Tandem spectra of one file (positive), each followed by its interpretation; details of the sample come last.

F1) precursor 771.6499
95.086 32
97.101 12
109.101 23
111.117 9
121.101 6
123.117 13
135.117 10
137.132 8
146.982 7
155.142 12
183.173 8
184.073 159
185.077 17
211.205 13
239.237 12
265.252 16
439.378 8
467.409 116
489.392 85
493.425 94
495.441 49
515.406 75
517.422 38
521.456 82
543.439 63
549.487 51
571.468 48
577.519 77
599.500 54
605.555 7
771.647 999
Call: Small ions: 137.132 C10H17+, 135.117 C10H15+, 123.117 C9H15+, 111.117 C8H15+, 109.101 C8H13+, 97.101 C7H13+, 95.086 C7H11+. No confident formula. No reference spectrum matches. RT 68.0 min.

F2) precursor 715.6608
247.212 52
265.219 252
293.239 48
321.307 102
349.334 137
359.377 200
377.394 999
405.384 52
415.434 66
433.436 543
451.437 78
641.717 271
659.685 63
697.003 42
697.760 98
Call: Composition C47H87O4+; not identified further. A better scan would help confirm this. RT 67.4 min.

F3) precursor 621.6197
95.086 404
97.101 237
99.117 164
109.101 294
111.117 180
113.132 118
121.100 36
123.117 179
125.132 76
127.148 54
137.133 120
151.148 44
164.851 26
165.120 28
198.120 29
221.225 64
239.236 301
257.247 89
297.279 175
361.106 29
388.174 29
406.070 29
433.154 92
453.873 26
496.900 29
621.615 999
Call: Small ions: 137.133 C10H17+, 123.117 C9H15+, 113.132 C8H17+, 111.117 C8H15+, 109.101 C8H13+, 99.117 C7H15+, 97.101 C7H13+, 95.086 C7H11+. Tentative formulas, best first: C41H81O3+ (82% of fragment height). Top candidate: [M+H]+ of C41H80O3. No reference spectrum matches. RT 67.5 min.

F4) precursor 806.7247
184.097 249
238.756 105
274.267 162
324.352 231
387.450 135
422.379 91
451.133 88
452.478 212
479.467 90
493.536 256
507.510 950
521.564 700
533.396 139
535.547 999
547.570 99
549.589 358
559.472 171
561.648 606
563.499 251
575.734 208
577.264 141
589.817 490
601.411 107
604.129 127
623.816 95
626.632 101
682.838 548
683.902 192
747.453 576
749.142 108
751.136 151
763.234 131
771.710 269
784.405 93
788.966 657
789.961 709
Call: Fragments: 535.547 C36H71O2+, 521.564 C36H73O+, 493.536 C34H69O+, 184.097 C9H14NO3+. Tentative composition C50H96NO6+. RT 68.5 min.

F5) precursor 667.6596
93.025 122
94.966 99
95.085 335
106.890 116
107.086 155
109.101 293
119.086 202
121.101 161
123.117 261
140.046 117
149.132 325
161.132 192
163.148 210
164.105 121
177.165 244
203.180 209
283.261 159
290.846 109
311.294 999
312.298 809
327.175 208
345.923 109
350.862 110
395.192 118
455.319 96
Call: Small ions: 163.148 C12H19+, 161.132 C12H17+, 123.117 C9H15+, 121.101 C9H13+, 119.086 C9H11+, 109.101 C8H13+, 107.086 C8H11+, 95.085 C7H11+. No confident formula. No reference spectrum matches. RT 68.7 min.

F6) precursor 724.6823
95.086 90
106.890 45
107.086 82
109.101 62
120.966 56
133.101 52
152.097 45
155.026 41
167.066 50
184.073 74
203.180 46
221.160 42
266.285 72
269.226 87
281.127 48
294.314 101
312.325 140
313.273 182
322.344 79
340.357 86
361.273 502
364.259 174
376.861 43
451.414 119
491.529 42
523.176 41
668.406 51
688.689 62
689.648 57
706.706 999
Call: Tentative composition C45H90NO5+. A better scan would help confirm this. RT 67.3 min.

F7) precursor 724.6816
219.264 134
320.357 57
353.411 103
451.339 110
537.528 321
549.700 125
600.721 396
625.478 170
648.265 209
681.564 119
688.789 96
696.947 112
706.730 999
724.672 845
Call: Tentative composition C45H90NO5+. A better scan would help confirm this. Some main peaks are unassigned, so the spectrum may be mixed. RT 68.7 min.

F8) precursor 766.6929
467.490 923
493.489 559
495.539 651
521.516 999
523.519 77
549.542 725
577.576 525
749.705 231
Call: Tentative composition C47H92NO6+. RT 67.9 min.

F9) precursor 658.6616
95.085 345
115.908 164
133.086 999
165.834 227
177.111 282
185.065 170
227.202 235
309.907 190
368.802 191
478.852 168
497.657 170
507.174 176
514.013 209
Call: Small ions: 133.086 C6H13O3+, 95.085 C7H11+. No confident formula. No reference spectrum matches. RT 67.8 min.

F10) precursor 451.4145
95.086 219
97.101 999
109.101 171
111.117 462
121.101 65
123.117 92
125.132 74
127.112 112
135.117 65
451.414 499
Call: Small ions: 127.112 C8H15O+, 125.132 C9H17+, 123.117 C9H15+, 121.101 C9H13+, 111.117 C8H15+, 109.101 C8H13+, 97.101 C7H13+, 95.086 C7H11+. Tentative formulas, best first: C29H55O3+ (85% of fragment height). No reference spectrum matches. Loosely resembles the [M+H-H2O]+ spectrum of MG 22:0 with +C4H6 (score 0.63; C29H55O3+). RT 68.7 min.

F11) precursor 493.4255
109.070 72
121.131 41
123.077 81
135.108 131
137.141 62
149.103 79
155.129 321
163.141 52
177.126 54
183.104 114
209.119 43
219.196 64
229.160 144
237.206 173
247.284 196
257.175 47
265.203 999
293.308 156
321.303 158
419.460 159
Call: Composition C31H57O4+; not identified further. A better scan would help confirm this. RT 68.0 min.

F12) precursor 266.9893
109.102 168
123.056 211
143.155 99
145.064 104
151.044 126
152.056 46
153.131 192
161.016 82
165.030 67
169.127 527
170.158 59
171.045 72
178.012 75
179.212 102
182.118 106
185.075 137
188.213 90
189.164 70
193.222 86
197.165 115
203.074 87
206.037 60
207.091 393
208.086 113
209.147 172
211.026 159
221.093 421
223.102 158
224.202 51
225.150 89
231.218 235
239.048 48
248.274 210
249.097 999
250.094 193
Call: Reads as inorganic or metal-containing ion. A better scan would help confirm this. (p = 0.78). RT 68.5 min.

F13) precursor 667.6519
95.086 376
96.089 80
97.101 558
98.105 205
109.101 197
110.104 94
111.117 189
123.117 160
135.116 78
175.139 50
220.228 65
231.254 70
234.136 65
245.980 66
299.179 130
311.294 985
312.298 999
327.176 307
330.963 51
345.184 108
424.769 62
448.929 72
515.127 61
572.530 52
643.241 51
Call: Small ions: 123.117 C9H15+, 111.117 C8H15+, 109.101 C8H13+, 97.101 C7H13+, 95.086 C7H11+. No confident formula. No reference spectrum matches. RT 67.7 min.

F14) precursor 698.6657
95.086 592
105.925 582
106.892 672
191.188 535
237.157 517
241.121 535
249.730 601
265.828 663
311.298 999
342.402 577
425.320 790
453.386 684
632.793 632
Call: Tentative composition C43H88NO5+. RT 68.5 min.

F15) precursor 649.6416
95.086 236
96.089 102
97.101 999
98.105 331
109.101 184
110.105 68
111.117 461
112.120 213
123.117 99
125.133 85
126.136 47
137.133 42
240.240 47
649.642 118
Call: Small ions: 125.133 C9H17+, 123.117 C9H15+, 111.117 C8H15+, 109.101 C8H13+, 97.101 C7H13+, 95.086 C7H11+. No confident formula. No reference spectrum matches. RT 67.6 min.

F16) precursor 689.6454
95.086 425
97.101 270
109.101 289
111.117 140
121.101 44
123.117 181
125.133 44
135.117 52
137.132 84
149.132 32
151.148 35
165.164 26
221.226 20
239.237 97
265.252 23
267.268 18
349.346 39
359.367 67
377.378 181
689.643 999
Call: Fragments: 109.101 C8H13+, 95.086 C7H11+. Tentative composition C45H85O4+. (p = 0.52). RT 67.3 min.

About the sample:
Source: Homo sapiens
Acquired on: LTQ Orbitrap Velos
Run details: material: cultured lung cells, lipid extract; time: 36 h; treatment: mock infection; strain: Calu-3; method: lipidomics LC-MS/MS, positive mode, C18 column, LTQ Orbitrap Velos; extract: MPLEx chloroform/methanol, organic phase (lipids)
Data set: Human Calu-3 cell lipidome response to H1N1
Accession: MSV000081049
